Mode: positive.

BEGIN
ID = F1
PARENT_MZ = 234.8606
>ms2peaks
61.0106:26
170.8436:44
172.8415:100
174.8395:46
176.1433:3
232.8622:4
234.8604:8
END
Likely inorganic or metal-containing ion. RT 11.6 min.

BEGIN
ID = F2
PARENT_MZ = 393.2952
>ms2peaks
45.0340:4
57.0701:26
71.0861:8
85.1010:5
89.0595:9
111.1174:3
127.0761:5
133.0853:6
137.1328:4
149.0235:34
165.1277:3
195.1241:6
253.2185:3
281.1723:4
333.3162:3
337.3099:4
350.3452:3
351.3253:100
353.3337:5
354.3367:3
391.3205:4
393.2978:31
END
Best ion formula, uncertain: C22H42NaO4+. Much of the strong signal is not assigned to this ion. RT 10.7 min.

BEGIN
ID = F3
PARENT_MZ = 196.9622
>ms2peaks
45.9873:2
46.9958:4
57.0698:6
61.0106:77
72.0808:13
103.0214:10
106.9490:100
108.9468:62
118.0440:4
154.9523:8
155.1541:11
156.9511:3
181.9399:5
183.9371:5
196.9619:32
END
Best ion formula, uncertain: C5H10BrOS+. RT 11.8 min.
Fragment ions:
  m/z 57.0698 C4H9+
  m/z 61.0106 C2H5S+
  m/z 103.0214 C4H7OS+ (loss of CH3Br)
  m/z 106.9490 C2H4Br+ (loss of C3H6OS)
  m/z 154.9523 C3H8BrS+ (loss of C2H2O)
  m/z 196.9619 C5H10BrOS+ (precursor)
Ranked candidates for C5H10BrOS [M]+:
  C[S+](C)CC(=O)CBr (in silico) 5%
  CC(Br)C(=O)[S+](C)C (in silico) 4%
  CC(=O)C(Br)[S+](C)C (in silico) 3%
  not listed 88%

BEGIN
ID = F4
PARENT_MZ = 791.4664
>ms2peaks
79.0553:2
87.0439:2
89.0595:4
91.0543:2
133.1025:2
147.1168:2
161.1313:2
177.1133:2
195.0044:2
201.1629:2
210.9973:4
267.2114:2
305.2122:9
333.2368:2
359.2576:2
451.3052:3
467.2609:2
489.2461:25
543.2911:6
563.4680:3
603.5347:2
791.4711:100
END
By mass alone: 147.1168 C11H15+, 91.0543 C7H7+, 89.0595 C4H9O2+, 87.0439 C4H7O2+. Commonly read as 89.0595 (polyethylene glycol unit), though other structures fit. Formula: undetermined. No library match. RT 10.6 min.

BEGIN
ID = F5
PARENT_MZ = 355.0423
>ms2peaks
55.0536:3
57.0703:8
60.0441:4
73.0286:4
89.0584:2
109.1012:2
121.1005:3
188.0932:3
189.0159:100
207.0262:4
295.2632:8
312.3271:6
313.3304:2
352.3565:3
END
Best ion formula, uncertain: C16H12NaO8+. A better scan would help confirm this. RT 11.8 min.
Fragment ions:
  m/z 73.0286 C3H5O2+
  m/z 189.0159 C8H6NaO4+

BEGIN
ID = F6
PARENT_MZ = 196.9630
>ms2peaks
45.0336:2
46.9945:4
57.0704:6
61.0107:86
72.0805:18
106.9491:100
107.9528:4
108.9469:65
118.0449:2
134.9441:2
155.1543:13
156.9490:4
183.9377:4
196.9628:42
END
Best ion formula, uncertain: C5H10BrOS+. RT 11.6 min.
Fragment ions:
  m/z 46.9945 CH3S+
  m/z 57.0704 C4H9+
  m/z 61.0107 C2H5S+
  m/z 106.9491 C2H4Br+ (loss of C3H6OS)
  m/z 196.9628 C5H10BrOS+ (precursor)
Ranked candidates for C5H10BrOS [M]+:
  C[S+](C)CC(=O)CBr (in silico) 5%
  CC(Br)C(=O)[S+](C)C (in silico) 4%
  CC(=O)C(Br)[S+](C)C (in silico) 3%
  not listed 88%

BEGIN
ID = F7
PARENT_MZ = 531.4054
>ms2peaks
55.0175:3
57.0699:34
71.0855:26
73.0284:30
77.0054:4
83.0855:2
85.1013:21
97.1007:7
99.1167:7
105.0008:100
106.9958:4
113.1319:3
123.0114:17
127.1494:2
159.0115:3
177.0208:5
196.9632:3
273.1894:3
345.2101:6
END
Likely CCCCCCCCCCCCOC(=O)CCSCCC(=O)OCCCCCCC(O)CCCCC or a close isomer (C30H58O5S, [M+H]+). RT 11.3 min.
Fragment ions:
  m/z 57.0699 C4H9+
  m/z 71.0855 C5H11+
  m/z 73.0284 C3H5O2+
  m/z 85.1013 C6H13+
  m/z 97.1007 C7H13+
  m/z 99.1167 C7H15+
  m/z 105.0008 C3H5O2S+
  m/z 123.0114 C3H7O3S+
  m/z 177.0208 C6H9O4S+
  m/z 345.2101 C18H33O4S+
Ranked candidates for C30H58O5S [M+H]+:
  Didodecyl 3,3'-sulphinylbispropionate, CCCCCCCCCCCCOC(=O)CC[S+]([O-])CCC(=O)OCCCCCCCCCCCC 30%
  CCCCCCCCCCCCOC(=O)CCSCCC(=O)OCCCCCCC(O)CCCCC 5%
  CCCCCCCCCCCCOC(=O)CCSCC(O)C(=O)OCCCCCCCCCCCC 4%
  CC(C)CCCCCCCCCOC(=O)CC[S+]([O-])CCC(=O)OCCCCCCCCCC(C)C (in silico) 3%
  CCCCCCCCCCCCOC(=O)CCSCCC(=O)OCCCCCCCCCCCCO (in silico) 3%
  not listed 55%

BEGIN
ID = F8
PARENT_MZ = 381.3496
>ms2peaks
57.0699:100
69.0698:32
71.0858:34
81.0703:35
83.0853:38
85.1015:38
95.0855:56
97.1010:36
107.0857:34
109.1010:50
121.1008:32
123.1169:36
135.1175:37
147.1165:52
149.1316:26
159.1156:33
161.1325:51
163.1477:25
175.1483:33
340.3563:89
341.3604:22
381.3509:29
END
By mass alone: 163.1477 C12H19+, 161.1325 C12H17+, 149.1316 C11H17+, 147.1165 C11H15+, 135.1175 C10H15+, 123.1169 C9H15+, 121.1008 C9H13+, 109.1010 C8H13+, 107.0857 C8H11+, 97.1010 C7H13+, 95.0855 C7H11+, 85.1015 C6H13+, 83.0853 C6H11+, 81.0703 C6H9+, 71.0858 C5H11+, 69.0698 C5H9+, 57.0699 C4H9+. Formula: undetermined. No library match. RT 11.1 min.

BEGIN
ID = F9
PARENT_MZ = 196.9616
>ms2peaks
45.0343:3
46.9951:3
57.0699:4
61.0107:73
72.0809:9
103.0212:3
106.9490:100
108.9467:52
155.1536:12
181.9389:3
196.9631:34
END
Best ion formula, uncertain: C5H10BrOS+. RT 11.8 min.
Fragment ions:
  m/z 61.0107 C2H5S+
  m/z 106.9490 C2H4Br+ (loss of C3H6OS)
  m/z 196.9631 C5H10BrOS+ (precursor)
Ranked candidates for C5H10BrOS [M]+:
  C[S+](C)CC(=O)CBr (in silico) 5%
  CC(Br)C(=O)[S+](C)C (in silico) 4%
  CC(=O)C(Br)[S+](C)C (in silico) 3%
  not listed 88%

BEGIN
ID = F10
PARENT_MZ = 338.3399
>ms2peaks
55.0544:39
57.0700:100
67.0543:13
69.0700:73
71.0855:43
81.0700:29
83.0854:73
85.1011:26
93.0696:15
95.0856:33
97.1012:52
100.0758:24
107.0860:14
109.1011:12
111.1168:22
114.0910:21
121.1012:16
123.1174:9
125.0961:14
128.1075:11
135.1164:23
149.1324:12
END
Ion C22H44NO+, likely [M+H]+ of C22H43NO; structure open. RT 10.6 min.
Fragment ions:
  m/z 55.0544 C4H7+
  m/z 57.0700 C4H9+
  m/z 67.0543 C5H7+
  m/z 69.0700 C5H9+
  m/z 71.0855 C5H11+
  m/z 81.0700 C6H9+
  m/z 83.0854 C6H11+
  m/z 85.1011 C6H13+
  m/z 93.0696 C7H9+
  m/z 95.0856 C7H11+
  m/z 97.1012 C7H13+
  m/z 100.0758 C5H10NO+
  m/z 107.0860 C8H11+
  m/z 109.1011 C8H13+
  m/z 111.1168 C8H15+
  m/z 114.0910 C6H12NO+
  m/z 121.1012 C9H13+
  m/z 123.1174 C9H15+
  m/z 125.0961 C8H13O+
  m/z 128.1075 C7H14NO+
  m/z 135.1164 C10H15+
  m/z 149.1324 C11H17+

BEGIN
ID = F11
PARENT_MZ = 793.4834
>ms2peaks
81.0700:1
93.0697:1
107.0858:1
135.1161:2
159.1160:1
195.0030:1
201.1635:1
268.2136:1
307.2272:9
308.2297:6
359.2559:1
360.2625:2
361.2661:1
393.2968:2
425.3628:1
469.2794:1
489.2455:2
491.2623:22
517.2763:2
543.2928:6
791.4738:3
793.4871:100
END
By mass alone: 135.1161 C10H15+, 107.0858 C8H11+, 93.0697 C7H9+. Formula: undetermined. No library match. RT 10.7 min.

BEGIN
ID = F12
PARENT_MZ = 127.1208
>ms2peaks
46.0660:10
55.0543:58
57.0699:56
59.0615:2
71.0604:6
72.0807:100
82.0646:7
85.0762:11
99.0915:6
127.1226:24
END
By mass alone: 99.0915 C5H11N2+, 82.0646 C5H8N+, 46.0660 C2H8N+. Formula: undetermined. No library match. RT 10.9 min.

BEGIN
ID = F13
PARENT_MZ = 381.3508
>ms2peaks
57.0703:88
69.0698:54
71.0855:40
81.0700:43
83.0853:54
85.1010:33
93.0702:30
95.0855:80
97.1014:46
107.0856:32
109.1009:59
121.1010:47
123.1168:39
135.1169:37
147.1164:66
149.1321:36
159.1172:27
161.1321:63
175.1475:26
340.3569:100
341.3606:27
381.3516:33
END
By mass alone: 161.1321 C12H17+, 159.1172 C12H15+, 149.1321 C11H17+, 147.1164 C11H15+, 135.1169 C10H15+, 123.1168 C9H15+, 121.1010 C9H13+, 109.1009 C8H13+, 107.0856 C8H11+, 97.1014 C7H13+, 95.0855 C7H11+, 93.0702 C7H9+, 85.1010 C6H13+, 83.0853 C6H11+, 81.0700 C6H9+, 71.0855 C5H11+, 69.0698 C5H9+, 57.0703 C4H9+. Formula: undetermined. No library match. RT 11.2 min.

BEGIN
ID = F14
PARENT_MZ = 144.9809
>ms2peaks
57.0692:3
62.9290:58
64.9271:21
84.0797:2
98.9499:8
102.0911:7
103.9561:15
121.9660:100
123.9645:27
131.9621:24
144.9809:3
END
Likely inorganic or metal-containing ion. RT 11.7 min.

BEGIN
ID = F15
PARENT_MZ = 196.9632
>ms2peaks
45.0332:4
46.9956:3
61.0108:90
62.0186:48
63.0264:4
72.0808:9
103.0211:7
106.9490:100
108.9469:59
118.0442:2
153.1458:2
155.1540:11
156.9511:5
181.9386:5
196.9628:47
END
Best ion formula, uncertain: C5H10BrOS+. RT 11.5 min.
Fragment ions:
  m/z 61.0108 C2H5S+
  m/z 103.0211 C4H7OS+ (loss of CH3Br)
  m/z 106.9490 C2H4Br+ (loss of C3H6OS)
  m/z 196.9628 C5H10BrOS+ (precursor)
Ranked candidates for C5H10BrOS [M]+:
  C[S+](C)CC(=O)CBr (in silico) 5%
  CC(Br)C(=O)[S+](C)C (in silico) 4%
  CC(=O)C(Br)[S+](C)C (in silico) 3%
  not listed 88%

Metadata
Sample origin: Taonia atomaria
Acquired on: LCMS-qTOF
Preparation in this study: Algal surface extracted for 5 seconds with methanol; analysed by LC-qTOF mass spectrometry.
Run details: material: algal surface extract; extract: methanol, 5 s surface rinse
Title: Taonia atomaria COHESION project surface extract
